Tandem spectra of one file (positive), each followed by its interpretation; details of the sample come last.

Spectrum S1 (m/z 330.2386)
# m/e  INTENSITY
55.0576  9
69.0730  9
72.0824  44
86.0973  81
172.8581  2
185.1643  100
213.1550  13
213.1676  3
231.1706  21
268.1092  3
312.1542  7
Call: Tentatively Val-Val-Ile, CCC(C)C(NC(=O)C(NC(=O)C(N)C(C)C)C(C)C)C(=O)O or a related isomer (C16H31N3O4, [M+H]+). A better scan would help confirm this. Confidence 0.52. Eluted at 420 s.
Possible structures for C16H31N3O4 [M+H]+ (probability): Val-Val-Ile, CCC(C)C(NC(=O)C(NC(=O)C(N)C(C)C)C(C)C)C(=O)O 0.19 | Val-Ile-Val, CCC(C)C(NC(=O)C(N)C(C)C)C(=O)NC(C(=O)O)C(C)C 0.11 | none of these 0.70
Fragment ions: 231.1706 C11H23N2O3+ loss of C5H9NO | 185.1643 C10H21N2O+ | 86.0973 C5H12N+

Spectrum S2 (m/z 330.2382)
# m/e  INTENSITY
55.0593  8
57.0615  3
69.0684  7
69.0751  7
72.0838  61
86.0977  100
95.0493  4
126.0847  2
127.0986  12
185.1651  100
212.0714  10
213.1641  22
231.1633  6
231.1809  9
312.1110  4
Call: Tentatively Val-Val-Ile, CCC(C)C(NC(=O)C(NC(=O)C(N)C(C)C)C(C)C)C(=O)O or a related isomer (C16H31N3O4, [M+H]+). A better scan would help confirm this. Confidence 0.52. Eluted at 421 s.
Possible structures for C16H31N3O4 [M+H]+ (probability): Val-Val-Ile, CCC(C)C(NC(=O)C(NC(=O)C(N)C(C)C)C(C)C)C(=O)O 0.19 | Val-Ile-Val, CCC(C)C(NC(=O)C(N)C(C)C)C(=O)NC(C(=O)O)C(C)C 0.11 | none of these 0.70
Fragment ions: 185.1651 C10H21N2O+ | 86.0977 C5H12N+

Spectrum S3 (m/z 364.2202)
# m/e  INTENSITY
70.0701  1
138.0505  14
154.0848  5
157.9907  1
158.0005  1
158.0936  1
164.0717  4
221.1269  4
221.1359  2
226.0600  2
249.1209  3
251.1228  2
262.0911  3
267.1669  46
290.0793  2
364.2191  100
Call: Tentatively Ile-Ile-Pro, CCC(C)C(N)C(=O)NC(C(=O)N1CCCC1C(=O)O)C(C)CC or a related isomer (C17H31N3O4, [M+Na]+). Likely class: Carboxylic acids and derivatives. Another ion of the same compound would help confirm this. Confidence 0.52. Eluted at 419 s.
Fragment ions: 364.2191 C17H31N3NaO4+ (precursor) | 267.1669 C12H24N2NaO3+ loss of C5H7NO | 249.1209 C11H18N2NaO3+ | 221.1269 C10H18N2NaO2+ | 164.0717 C9H10NO2+ | 154.0848 C6H13NNaO2+

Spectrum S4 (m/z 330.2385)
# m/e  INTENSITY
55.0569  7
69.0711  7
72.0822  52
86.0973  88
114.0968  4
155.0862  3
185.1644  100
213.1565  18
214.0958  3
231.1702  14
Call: Tentatively Val-Val-Ile, CCC(C)C(NC(=O)C(NC(=O)C(N)C(C)C)C(C)C)C(=O)O or a related isomer (C16H31N3O4, [M+H]+). Confidence 0.52. Eluted at 419 s.
Possible structures for C16H31N3O4 [M+H]+ (probability): Val-Val-Ile, CCC(C)C(NC(=O)C(NC(=O)C(N)C(C)C)C(C)C)C(=O)O 0.15 | Val-Ile-Val, CCC(C)C(NC(=O)C(N)C(C)C)C(=O)NC(C(=O)O)C(C)C 0.13 | none of these 0.72
Fragment ions: 231.1702 C11H23N2O3+ loss of C5H9NO | 185.1644 C10H21N2O+ | 86.0973 C5H12N+ | 69.0711 C5H9+

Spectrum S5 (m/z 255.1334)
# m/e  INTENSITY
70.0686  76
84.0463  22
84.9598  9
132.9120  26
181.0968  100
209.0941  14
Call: C12H19N2O4+; most likely C12H18N2O4 as [M+H]+. No structure assigned. Some main peaks are unassigned, so the spectrum may be mixed. Eluted at 419 s.

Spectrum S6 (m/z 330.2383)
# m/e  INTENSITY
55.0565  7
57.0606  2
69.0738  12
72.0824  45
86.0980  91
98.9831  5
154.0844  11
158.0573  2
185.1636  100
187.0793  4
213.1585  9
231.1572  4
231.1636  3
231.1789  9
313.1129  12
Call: The ion is C16H32N3O4+. A better scan would help confirm this. Some main peaks are unassigned, so the spectrum may be mixed. Eluted at 422 s.

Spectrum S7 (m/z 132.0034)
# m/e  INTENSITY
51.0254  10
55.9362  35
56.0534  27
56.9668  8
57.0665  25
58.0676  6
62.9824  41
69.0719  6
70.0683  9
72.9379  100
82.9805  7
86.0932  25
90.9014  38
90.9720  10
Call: Likely inorganic or metal-containing ion. A better scan would help confirm this. Confidence 0.78. Eluted at 420 s.

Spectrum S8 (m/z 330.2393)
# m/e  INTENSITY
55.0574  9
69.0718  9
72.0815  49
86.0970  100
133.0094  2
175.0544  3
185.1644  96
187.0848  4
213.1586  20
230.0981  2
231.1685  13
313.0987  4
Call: Tentatively Val-Val-Ile, CCC(C)C(NC(=O)C(NC(=O)C(N)C(C)C)C(C)C)C(=O)O or a related isomer (C16H31N3O4, [M+H]+). Confidence 0.52. Eluted at 417 s.
Possible structures for C16H31N3O4 [M+H]+ (probability): Val-Val-Ile, CCC(C)C(NC(=O)C(NC(=O)C(N)C(C)C)C(C)C)C(=O)O 0.15 | Val-Ile-Val, CCC(C)C(NC(=O)C(N)C(C)C)C(=O)NC(C(=O)O)C(C)C 0.13 | none of these 0.72
Fragment ions: 213.1586 C11H21N2O2+ | 185.1644 C10H21N2O+ | 86.0970 C5H12N+ | 72.0815 C4H10N+

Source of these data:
Source given for the study: vinegar
Mass spectrometer: Agilent 5977B,  TripleTOF5600
Material: commercial vinegar
Title: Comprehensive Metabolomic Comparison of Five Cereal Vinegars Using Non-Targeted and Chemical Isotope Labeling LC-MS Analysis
